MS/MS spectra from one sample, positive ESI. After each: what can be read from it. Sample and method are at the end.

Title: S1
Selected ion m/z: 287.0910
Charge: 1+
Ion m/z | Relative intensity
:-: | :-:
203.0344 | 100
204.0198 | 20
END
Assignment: Tentative composition C16H15O5+. Confidence 0.89. RT 74.9 min. Collision energy 35.
Assigned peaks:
  203.0344 C11H7O4+ (loss of C5H8O)
Ranked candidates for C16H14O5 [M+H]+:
  Oxypeucedanin, CC1(C)OC1COc1c2ccoc2cc2oc(=O)ccc12: 26%
  Pabulenol, C=C(C)C(O)COc1c2ccoc2cc2oc(=O)ccc12: 4%
  something else: 70%

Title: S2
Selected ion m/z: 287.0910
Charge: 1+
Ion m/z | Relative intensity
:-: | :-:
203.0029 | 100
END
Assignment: Tentative composition C16H15O5+. A better scan would help confirm this. Some main peaks are unassigned, so the spectrum may be mixed. RT 74.9 min. Collision energy 35.

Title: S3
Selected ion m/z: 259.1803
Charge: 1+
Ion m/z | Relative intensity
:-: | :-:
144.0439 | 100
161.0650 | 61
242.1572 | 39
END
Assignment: Tentative composition C16H23N2O+. RT 73.8 min. Collision energy 35.

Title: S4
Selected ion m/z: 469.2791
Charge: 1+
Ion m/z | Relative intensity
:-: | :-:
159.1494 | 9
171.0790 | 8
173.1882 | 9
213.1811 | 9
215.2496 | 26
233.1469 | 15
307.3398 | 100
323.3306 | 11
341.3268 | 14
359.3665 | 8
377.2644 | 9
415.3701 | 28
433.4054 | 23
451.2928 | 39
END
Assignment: No annotation. RT 72.8 min. Collision energy 35.

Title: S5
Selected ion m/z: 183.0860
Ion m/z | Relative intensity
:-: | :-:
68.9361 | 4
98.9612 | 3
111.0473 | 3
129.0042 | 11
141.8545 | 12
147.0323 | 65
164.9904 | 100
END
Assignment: Tentative composition C6H15O6+. A better scan would help confirm this. Some main peaks are unassigned, so the spectrum may be mixed. RT 74.7 min. Collision energy 35.

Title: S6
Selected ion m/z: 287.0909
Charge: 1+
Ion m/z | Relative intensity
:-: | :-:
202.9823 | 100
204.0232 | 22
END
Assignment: Tentative composition C16H15O5+. A better scan would help confirm this. Some main peaks are unassigned, so the spectrum may be mixed. RT 75.5 min. Collision energy 35.

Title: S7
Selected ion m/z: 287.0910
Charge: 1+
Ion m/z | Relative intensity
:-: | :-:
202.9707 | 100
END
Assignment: Tentative composition C16H15O5+. A better scan would help confirm this. Some main peaks are unassigned, so the spectrum may be mixed. RT 74.9 min. Collision energy 35.

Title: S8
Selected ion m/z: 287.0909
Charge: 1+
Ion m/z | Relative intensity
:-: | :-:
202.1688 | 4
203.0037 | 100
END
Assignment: Tentative composition C16H15O5+. A better scan would help confirm this. Some main peaks are unassigned, so the spectrum may be mixed. RT 75.4 min. Collision energy 35.

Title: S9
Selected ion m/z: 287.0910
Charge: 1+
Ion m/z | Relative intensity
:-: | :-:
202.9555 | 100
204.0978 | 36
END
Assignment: Tentative composition C16H15O5+. A better scan would help confirm this. Some main peaks are unassigned, so the spectrum may be mixed. RT 75.5 min. Collision energy 35.

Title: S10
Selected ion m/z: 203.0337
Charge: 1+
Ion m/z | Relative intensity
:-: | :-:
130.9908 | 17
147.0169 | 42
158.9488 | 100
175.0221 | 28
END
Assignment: Tentative composition C11H7O4+. Possibly formed in the source. Some main peaks are unassigned, so the spectrum may be mixed. RT 75.5 min. Collision energy 35.

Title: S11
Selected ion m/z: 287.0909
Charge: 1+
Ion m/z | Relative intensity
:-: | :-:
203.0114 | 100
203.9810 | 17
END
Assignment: Tentative composition C16H15O5+. A better scan would help confirm this. RT 75.0 min. Collision energy 35.

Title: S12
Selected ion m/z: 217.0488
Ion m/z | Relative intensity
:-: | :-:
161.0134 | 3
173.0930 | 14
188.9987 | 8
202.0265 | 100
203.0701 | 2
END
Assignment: Ranked ion formulas (unconfirmed): C12H9O4+, score 0.66. The first would be C12H8O4 as [M+H]+. RT 73.4 min. Collision energy 35.

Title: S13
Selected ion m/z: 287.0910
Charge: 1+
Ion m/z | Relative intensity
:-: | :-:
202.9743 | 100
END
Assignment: Tentative composition C16H15O5+. A better scan would help confirm this. Some main peaks are unassigned, so the spectrum may be mixed. RT 74.8 min. Collision energy 35.

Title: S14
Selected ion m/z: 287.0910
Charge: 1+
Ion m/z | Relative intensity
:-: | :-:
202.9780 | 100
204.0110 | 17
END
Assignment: Tentative composition C16H15O5+. A better scan would help confirm this. Some main peaks are unassigned, so the spectrum may be mixed. RT 74.9 min. Collision energy 35.

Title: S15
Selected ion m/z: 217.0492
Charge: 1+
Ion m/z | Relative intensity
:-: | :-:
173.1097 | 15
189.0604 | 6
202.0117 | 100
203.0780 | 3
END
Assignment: Tentative composition C12H9O4+. A better scan would help confirm this. Some main peaks are unassigned, so the spectrum may be mixed. RT 71.6 min. Collision energy 35.

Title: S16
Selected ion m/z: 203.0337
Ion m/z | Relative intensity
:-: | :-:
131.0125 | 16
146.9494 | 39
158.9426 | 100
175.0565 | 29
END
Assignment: Tentative composition C11H7O4+. Some main peaks are unassigned, so the spectrum may be mixed. RT 75.0 min. Collision energy 35.

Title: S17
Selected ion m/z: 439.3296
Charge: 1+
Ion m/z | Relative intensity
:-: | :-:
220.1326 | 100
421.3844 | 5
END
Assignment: Tentative composition C28H43N2O2+. A better scan would help confirm this. Confidence 0.87. RT 76.1 min. Collision energy 35.
Assigned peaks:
  220.1326 C13H18NO2+

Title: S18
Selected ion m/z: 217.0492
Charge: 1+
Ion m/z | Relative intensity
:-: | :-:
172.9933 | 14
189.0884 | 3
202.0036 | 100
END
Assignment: Tentative composition C12H9O4+. A better scan would help confirm this. Some main peaks are unassigned, so the spectrum may be mixed. RT 71.5 min. Collision energy 35.

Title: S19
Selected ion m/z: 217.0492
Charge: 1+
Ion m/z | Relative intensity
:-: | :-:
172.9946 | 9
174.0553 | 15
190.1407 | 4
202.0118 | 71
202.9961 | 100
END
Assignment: The ion is C12H9O4+. A better scan would help confirm this. Some main peaks are unassigned, so the spectrum may be mixed. RT 71.8 min. Collision energy 35.

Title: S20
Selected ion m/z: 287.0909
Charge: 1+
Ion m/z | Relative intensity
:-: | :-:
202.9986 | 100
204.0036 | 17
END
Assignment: Tentative composition C16H15O5+. A better scan would help confirm this. RT 75.4 min. Collision energy 35.

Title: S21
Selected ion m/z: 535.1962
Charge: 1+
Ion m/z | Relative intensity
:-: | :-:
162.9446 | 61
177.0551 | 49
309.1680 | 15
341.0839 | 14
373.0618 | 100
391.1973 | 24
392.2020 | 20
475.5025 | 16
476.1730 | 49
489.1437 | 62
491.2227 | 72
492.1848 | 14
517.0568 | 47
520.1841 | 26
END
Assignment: No confident match or formula. RT 75.6 min. Collision energy 35.

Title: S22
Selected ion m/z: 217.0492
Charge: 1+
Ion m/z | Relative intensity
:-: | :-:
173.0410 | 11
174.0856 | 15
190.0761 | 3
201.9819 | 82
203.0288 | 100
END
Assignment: The ion is C12H9O4+. A better scan would help confirm this. Some main peaks are unassigned, so the spectrum may be mixed. RT 71.7 min. Collision energy 35.

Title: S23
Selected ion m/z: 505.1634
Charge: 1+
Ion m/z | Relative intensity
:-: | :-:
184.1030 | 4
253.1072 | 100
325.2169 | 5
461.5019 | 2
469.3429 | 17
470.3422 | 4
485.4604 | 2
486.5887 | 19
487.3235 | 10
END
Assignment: Ranked ion formulas (unconfirmed): C24H29N2O8S+, score 0.14. RT 73.0 min. Collision energy 35.

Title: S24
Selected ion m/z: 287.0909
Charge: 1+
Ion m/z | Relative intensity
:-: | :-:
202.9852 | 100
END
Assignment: Tentative composition C16H15O5+. A better scan would help confirm this. Some main peaks are unassigned, so the spectrum may be mixed. RT 75.5 min. Collision energy 35.

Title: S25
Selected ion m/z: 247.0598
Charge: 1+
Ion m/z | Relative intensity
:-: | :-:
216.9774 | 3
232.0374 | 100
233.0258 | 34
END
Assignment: [M+H]+ of C13H10O5; a weak lead is Isopimpinellin, COc1c2ccoc2c(OC)c2oc(=O)ccc12 or something close to it. A better scan would help confirm this. Confidence 0.58. RT 71.0 min. Collision energy 35.
Assigned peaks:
  232.0374 C12H8O5+•
Ranked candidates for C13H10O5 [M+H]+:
  Isopimpinellin, COc1c2ccoc2c(OC)c2oc(=O)ccc12: 48%
  5,6-dimethoxyfuro[2,3-h]chromen-2-one, COc1c(OC)c2occc2c2oc(=O)ccc12: 7%
  4,9-dimethoxyfuro[3,2-g]chromen-5-one, COc1c2occc2c(OC)c2c(=O)ccoc12: 5%
  4,9-dimethoxyfuro[2,3-g]chromen-6-one, COc1c2ccc(=O)oc2c(OC)c2ccoc12: 4%
  3,4-dimethoxyfuro[3,2-g]chromen-7-one, COc1coc2cc3oc(=O)ccc3c(OC)c12: 4%
  something else: 32%

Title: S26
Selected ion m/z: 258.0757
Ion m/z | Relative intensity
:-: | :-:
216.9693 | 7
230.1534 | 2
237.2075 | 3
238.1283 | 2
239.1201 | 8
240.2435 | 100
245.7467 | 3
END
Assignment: Tentative composition C14H12NO4+. This ion alone may not settle the call. Some main peaks are unassigned, so the spectrum may be mixed. RT 71.8 min. Collision energy 35.

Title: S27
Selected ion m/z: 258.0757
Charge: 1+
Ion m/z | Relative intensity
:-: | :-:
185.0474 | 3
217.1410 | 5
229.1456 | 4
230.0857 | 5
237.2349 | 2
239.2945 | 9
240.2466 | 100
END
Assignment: Tentative composition C14H12NO4+. This ion alone may not settle the call. Some main peaks are unassigned, so the spectrum may be mixed. RT 71.7 min. Collision energy 35.

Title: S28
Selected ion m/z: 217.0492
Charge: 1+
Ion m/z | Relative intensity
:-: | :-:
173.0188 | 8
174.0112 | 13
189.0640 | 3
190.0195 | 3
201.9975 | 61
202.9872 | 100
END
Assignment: The ion is C12H9O4+. A better scan would help confirm this. Some main peaks are unassigned, so the spectrum may be mixed. RT 71.7 min. Collision energy 35.

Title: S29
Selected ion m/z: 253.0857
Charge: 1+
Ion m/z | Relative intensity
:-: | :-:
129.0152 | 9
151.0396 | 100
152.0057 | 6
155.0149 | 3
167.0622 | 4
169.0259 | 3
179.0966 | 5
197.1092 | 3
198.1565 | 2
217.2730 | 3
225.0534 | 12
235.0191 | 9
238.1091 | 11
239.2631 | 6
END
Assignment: Tentative composition C16H13O3+. Confidence 0.63. RT 74.3 min. Collision energy 35.
Assigned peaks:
  151.0396 C8H7O3+

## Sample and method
Listed for the study as a whole: Petroselinum crispum, blank sample
Acquired on: LTQ-FT (Thermo Fisher Scientific)
This injection: tissue: shoot; organism: Petroselinum crispum; cultivar: Paramount; treatment: cultivation shelf grown
Data set: LC-MS analysis of parsley
